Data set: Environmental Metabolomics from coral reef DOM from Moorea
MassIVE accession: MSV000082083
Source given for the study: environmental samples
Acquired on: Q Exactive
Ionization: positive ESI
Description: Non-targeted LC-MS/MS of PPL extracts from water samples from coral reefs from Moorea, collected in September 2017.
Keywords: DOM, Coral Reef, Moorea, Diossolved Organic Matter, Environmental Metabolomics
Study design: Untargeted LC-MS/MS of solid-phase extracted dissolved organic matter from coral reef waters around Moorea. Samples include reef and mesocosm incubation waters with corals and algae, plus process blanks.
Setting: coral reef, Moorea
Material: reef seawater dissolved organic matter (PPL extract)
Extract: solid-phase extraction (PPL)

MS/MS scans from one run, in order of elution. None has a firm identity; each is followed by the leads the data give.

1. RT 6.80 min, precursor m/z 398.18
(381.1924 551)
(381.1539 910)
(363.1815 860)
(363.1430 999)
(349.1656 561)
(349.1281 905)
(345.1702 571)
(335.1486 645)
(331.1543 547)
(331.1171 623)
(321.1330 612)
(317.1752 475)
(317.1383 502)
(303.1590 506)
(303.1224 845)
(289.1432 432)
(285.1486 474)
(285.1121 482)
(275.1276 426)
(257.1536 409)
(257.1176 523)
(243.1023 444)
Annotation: No confident formula. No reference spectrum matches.

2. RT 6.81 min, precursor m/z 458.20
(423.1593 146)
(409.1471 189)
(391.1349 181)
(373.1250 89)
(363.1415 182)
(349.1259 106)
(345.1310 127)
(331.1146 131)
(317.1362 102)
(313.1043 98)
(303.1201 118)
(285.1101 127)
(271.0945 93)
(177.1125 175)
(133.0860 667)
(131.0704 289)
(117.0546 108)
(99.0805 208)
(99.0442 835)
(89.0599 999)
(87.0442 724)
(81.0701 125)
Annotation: Small ions: 133.0860 C6H13O3+, 131.0704 C6H11O3+, 117.0546 C5H9O3+, 99.0805 C6H11O+, 99.0442 C5H7O2+, 89.0599 C4H9O2+, 87.0442 C4H7O2+, 81.0701 C6H9+. No confident formula. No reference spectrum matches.

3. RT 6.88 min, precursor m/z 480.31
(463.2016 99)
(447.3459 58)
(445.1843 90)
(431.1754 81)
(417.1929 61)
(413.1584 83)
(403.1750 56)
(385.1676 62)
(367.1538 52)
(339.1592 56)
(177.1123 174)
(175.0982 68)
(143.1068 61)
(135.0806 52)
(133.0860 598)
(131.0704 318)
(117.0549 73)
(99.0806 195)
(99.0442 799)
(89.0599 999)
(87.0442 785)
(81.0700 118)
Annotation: Small ions: 143.1068 C8H15O2+, 135.0806 C9H11O+, 133.0860 C6H13O3+, 131.0704 C6H11O3+, 117.0549 C5H9O3+, 99.0806 C6H11O+, 99.0442 C5H7O2+, 89.0599 C4H9O2+, 87.0442 C4H7O2+, 81.0700 C6H9+. No confident formula. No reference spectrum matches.

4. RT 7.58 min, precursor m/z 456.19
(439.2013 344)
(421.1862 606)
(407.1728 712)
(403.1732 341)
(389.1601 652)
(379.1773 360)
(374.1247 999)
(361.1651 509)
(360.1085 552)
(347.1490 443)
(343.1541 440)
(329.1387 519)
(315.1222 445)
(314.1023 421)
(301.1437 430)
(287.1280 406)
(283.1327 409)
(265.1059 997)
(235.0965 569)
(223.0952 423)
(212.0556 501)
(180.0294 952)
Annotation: No confident formula. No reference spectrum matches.

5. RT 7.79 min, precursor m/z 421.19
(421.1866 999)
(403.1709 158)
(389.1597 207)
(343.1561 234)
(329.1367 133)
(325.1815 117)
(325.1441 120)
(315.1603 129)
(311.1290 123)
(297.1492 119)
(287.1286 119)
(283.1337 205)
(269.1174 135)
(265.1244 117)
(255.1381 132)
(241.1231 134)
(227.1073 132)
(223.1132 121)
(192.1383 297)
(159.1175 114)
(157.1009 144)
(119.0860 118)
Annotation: Probably not a sample metabolite as such: calcium adduct ion, CaC18H36NO5Cl+.

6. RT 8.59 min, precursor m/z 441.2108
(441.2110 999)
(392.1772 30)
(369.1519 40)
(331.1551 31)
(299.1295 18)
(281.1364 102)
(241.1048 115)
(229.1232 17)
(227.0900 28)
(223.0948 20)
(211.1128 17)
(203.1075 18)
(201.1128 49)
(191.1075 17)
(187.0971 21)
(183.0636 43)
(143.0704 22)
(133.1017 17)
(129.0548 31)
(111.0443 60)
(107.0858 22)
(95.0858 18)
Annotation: Small ions: 143.0704 C7H11O3+, 133.1017 C10H13+, 129.0548 C6H9O3+, 111.0443 C6H7O2+, 107.0858 C8H11+, 95.0858 C7H11+. No confident formula. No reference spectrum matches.

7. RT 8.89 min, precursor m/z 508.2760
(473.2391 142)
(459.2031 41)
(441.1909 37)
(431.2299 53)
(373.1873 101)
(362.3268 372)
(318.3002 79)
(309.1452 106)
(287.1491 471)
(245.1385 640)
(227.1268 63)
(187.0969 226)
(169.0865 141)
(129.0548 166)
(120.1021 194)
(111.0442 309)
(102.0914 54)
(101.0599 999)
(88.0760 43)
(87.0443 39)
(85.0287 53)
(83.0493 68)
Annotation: Small ions: 169.0865 C9H13O3+, 129.0548 C6H9O3+, 120.1021 C5H14NO2+, 111.0442 C6H7O2+, 102.0914 C5H12NO+, 101.0599 C5H9O2+, 85.0287 C4H5O2+, 83.0493 C5H7O+. No confident formula. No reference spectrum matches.

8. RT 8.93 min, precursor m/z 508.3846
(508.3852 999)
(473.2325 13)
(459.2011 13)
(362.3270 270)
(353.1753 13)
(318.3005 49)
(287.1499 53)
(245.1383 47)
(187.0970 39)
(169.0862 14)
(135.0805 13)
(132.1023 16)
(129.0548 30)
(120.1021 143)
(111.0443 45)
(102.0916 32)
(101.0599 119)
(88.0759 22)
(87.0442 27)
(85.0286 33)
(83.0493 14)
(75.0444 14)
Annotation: Small ions: 169.0862 C9H13O3+, 132.1023 C6H14NO2+, 129.0548 C6H9O3+, 120.1021 C5H14NO2+, 111.0443 C6H7O2+, 102.0916 C5H12NO+, 101.0599 C5H9O2+, 88.0759 C4H10NO+, 87.0442 C4H7O2+, 85.0286 C4H5O2+, 83.0493 C5H7O+, 75.0444 C3H7O2+. No confident formula. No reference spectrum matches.
